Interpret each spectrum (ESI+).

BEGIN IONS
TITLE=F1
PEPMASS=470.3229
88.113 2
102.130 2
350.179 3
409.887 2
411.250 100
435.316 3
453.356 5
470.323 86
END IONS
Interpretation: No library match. Formula candidates: C22H49NO7P+ (score 0.16, explains 55%). Mass differences fit C3H9N to 411.250. Observed at 1.4 min.

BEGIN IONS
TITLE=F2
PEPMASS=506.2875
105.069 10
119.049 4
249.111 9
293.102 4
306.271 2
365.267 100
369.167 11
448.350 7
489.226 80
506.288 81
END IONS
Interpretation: Ion formula probably C24H45NO8P+. Observed at 1.4 min.
Assigned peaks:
  105.069 C8H9+
  249.111 C14H17O4+
  365.267 C22H37O4+
  369.167 C15H30O8P+
  506.288 C24H45NO8P+ (precursor)

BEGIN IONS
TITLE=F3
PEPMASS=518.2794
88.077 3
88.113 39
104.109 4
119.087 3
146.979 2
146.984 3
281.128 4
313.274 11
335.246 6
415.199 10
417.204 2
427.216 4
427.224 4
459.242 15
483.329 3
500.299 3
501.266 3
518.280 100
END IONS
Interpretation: Ion formula probably C22H40N5O9+. The call may need more than this one scan. Observed at 1.4 min.
Assigned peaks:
  88.113 C5H14N+
  281.128 C17H17N2O2+
  313.274 C19H37O3+
  427.216 C19H31N4O7+
  459.242 C20H35N4O8+
  518.280 C22H40N5O9+ (precursor)

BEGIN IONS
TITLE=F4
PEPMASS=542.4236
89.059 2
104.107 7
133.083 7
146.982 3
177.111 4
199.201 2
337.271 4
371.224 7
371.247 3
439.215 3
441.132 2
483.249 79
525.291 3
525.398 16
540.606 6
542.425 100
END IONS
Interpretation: Ion formula probably C27H60NO9+. This scan alone may not settle the call. Observed at 1.4 min.

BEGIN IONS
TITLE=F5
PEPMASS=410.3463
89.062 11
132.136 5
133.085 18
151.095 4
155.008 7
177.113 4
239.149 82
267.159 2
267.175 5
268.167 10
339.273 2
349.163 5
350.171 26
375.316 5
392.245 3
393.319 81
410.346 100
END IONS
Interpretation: Likely formula C21H44O6 ([M+NH4]+, ion C21H48NO6+). Class: Organooxygen compounds. This scan alone may not settle the call. Observed at 1.4 min.
Chance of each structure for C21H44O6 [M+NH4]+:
  0.42 2-[2-[2-[2-(2-undecoxyethoxy)ethoxy]ethoxy]ethoxy]ethanol, CCCCCCCCCCCOCCOCCOCCOCCOCCO
  0.03 CCCCCCCC(C)CCOCCOCCOCCOCCOCCO
  0.03 CC(C)CCCCCCCCOCCOCCOCCOCCOCCO
  0.52 none of these
Assigned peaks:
  151.095 C6H15O4+
  239.149 C10H23O6+
  393.319 C21H45O6+
  410.346 C21H48NO6+ (precursor)

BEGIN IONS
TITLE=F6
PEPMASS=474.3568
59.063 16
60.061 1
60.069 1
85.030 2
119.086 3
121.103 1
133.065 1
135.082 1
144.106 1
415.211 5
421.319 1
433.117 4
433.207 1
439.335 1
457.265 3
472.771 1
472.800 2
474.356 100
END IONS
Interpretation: Ion formula probably C29H48NO4+. This scan alone may not settle the call. Observed at 1.4 min.

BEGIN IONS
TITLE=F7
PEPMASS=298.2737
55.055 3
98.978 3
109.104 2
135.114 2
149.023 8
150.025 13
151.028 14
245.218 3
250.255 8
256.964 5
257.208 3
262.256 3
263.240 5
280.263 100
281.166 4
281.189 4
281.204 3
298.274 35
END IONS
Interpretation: Ion formula probably C18H36NO2+. This scan alone may not settle the call. Observed at 1.5 min.
Assigned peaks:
  280.263 C18H34NO+
  298.274 C18H36NO2+ (precursor)

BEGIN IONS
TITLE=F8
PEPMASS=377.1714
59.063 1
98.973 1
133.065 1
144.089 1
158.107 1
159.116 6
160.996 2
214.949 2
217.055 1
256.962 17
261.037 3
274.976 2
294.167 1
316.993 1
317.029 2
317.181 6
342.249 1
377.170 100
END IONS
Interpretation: Composition C22H26NaO4+; not identified further. Another ion of the same compound would help confirm this. Observed at 1.5 min.

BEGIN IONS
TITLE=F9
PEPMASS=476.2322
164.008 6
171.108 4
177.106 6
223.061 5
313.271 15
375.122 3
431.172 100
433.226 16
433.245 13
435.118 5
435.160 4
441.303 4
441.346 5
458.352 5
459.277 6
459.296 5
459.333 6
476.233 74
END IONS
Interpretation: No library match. No confident formula. Mass differences fit HNCO to 433.226, C2H7N to 431.172. Observed at 1.5 min.

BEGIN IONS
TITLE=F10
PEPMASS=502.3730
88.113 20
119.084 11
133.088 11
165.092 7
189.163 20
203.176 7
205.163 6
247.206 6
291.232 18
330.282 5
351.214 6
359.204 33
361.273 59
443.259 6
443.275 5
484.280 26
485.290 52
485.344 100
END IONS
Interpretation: Tentatively CCCCCCCCCc1ccc(OCCOCCOCCOCCOCCOCCO)cc1 or a related isomer (C27H48O7, [M+NH4]+). Observed at 1.5 min.

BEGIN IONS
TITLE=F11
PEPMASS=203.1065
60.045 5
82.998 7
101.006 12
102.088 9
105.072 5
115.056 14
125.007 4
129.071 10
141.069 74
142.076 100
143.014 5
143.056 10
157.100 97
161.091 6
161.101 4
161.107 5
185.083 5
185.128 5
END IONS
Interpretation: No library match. No confident formula. Low-mass fragments fit 161.107 C10H13N2+. Observed at 1.5 min.

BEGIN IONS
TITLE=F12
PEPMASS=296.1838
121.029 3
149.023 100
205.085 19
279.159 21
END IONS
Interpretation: Tentatively Dibutyl phthalate, CCCCOC(=O)c1ccccc1C(=O)OCCCC or a related isomer (C16H22O4, [M+NH4]+). Observed at 1.5 min.
Chance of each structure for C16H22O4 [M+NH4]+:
  0.53 Dibutyl phthalate, CCCCOC(=O)c1ccccc1C(=O)OCCCC
  0.03 Diisobutyl phthalate, CC(C)COC(=O)c1ccccc1C(=O)OCC(C)C
  0.44 none of these
Assigned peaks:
  149.023 C8H5O3+
  279.159 C16H23O4+

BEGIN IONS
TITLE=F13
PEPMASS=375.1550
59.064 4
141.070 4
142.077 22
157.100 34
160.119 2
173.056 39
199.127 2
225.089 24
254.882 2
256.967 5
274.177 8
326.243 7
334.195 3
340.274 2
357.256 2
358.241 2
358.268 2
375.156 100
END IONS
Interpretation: Likely formula C22H24O4 ([M+Na]+, ion C22H24NaO4+). Observed at 1.5 min.
Assigned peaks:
  141.070 C11H9+
  142.077 C11H10+•
  157.100 C12H13+
  173.056 C9H10NaO2+
  225.089 C13H14NaO2+
  375.156 C22H24NaO4+ (precursor)

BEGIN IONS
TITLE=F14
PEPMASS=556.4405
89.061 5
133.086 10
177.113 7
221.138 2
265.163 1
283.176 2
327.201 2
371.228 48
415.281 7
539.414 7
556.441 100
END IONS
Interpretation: Likely Octaethylene glycol monododecyl ether, CCCCCCCCCCCCOCCOCCOCCOCCOCCOCCOCCOCCO or a close isomer (C28H58O9, [M+NH4]+). Observed at 1.5 min.
Chance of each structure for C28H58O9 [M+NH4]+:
  0.71 Octaethylene glycol monododecyl ether, CCCCCCCCCCCCOCCOCCOCCOCCOCCOCCOCCOCCO
  0.29 none of these
Assigned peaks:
  89.061 C4H9O2+
  133.086 C6H13O3+
  177.113 C8H17O4+
  283.176 C12H27O7+
  327.201 C14H31O8+
  371.228 C16H35O9+
  539.414 C28H59O9+
  556.441 C28H62NO9+ (precursor)

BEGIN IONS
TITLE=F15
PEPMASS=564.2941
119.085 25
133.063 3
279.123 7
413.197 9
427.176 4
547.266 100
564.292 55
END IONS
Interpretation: Ion formula probably C33H42NO7+. Observed at 1.5 min.
Assigned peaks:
  119.085 C9H11+
  279.123 C15H19O5+
  413.197 C24H29O6+
  547.266 C33H39O7+
  564.292 C33H42NO7+ (precursor)

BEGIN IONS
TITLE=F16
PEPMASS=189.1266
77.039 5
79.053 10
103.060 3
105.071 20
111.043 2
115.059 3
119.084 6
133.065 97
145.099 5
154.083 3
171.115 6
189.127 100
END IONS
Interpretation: Ion formula probably C13H17O+. Another ion of the same compound would help confirm this. Observed at 1.6 min.
Assigned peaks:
  77.039 C6H5+
  79.053 C6H7+
  133.065 C9H9O+
  171.115 C13H15+
  189.127 C13H17O+ (precursor)

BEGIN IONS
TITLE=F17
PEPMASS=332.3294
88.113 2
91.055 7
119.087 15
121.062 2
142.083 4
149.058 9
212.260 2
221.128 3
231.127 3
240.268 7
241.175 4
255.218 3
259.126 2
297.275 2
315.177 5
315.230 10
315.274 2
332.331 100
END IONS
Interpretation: Composition C23H42N+; not identified further. This scan alone may not settle the call. Observed at 1.6 min.

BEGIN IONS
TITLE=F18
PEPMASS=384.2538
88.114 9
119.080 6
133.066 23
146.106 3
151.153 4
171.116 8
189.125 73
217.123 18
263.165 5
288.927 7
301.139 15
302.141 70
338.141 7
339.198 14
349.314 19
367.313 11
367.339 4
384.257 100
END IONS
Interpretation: Ion formula probably C24H34NO3+. This scan alone may not settle the call. Observed at 1.6 min.

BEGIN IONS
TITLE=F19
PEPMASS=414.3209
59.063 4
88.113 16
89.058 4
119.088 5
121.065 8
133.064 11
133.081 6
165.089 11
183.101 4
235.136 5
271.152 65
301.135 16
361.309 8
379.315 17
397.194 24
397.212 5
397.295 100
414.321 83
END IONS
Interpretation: Likely formula C23H40O5 ([M+NH4]+, ion C23H44NO5+). This scan alone may not settle the call. Observed at 1.6 min.
Chance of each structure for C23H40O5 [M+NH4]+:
  0.30 CCCCCCC(C)(C)c1ccc(OCCOCCOCCOCCO)cc1
  0.70 none of these
Assigned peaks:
  121.065 C8H9O+
  133.064 C9H9O+
  183.101 C10H15O3+
  271.152 C14H23O5+
  397.295 C23H41O5+
  414.321 C23H44NO5+ (precursor)

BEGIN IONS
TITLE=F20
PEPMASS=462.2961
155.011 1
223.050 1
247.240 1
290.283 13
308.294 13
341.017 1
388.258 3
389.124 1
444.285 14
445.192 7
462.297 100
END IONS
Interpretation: A weak lead: LPE O-18:3, C23H44NO6P, [M+H]+. Another ion of the same compound would help confirm this. Observed at 1.6 min.
Assigned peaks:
  155.011 C3H8O5P+
  247.240 C18H31+
  290.283 C20H36N+
  308.294 C20H38NO+
  388.258 C20H39NO4P+
  444.285 C23H43NO5P+
  462.297 C23H45NO6P+ (precursor)

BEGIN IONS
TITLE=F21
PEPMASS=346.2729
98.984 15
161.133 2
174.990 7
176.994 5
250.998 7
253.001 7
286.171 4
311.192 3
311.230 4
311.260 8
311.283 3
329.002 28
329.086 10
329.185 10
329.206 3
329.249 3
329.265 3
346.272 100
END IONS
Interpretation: Ion formula probably C22H36NO2+. Observed at 1.6 min.

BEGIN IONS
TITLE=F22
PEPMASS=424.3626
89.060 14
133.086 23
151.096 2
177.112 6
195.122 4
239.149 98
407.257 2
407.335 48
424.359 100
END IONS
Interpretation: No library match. No confident formula. Mass differences fit NH3 to 407.335. Low-mass fragments fit 89.060 C4H9O2+. Observed at 1.7 min.

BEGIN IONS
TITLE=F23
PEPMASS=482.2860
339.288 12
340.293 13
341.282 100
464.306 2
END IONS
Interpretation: Likely the lipid PE 17:0 (C22H44NO8P, [M+H]+). This scan alone may not settle the call. Observed at 1.7 min.
Assigned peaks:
  339.288 C21H39O3+

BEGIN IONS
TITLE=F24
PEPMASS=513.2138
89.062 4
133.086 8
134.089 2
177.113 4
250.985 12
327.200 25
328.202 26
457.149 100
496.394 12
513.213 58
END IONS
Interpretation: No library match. No confident formula. Mass differences fit C4H8 to 457.149. Low-mass fragments fit 133.086 C6H13O3+. Observed at 1.7 min.

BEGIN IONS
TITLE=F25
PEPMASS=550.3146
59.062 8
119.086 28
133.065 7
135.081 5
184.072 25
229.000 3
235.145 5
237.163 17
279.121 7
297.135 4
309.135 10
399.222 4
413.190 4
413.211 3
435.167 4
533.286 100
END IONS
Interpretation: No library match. Formula candidates: C26H49NO9P+ (score 0.41, explains 90%). Mass differences fit NH3 to 533.286. Low-mass fragments fit 119.086 C9H11+. Observed at 1.8 min.

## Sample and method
Source: Mus musculus
Strain: C57BL/6
Time: 16 weeks of age
Treatment: high-fat diet plus streptozotocin
Material: sciatic nerve
Title: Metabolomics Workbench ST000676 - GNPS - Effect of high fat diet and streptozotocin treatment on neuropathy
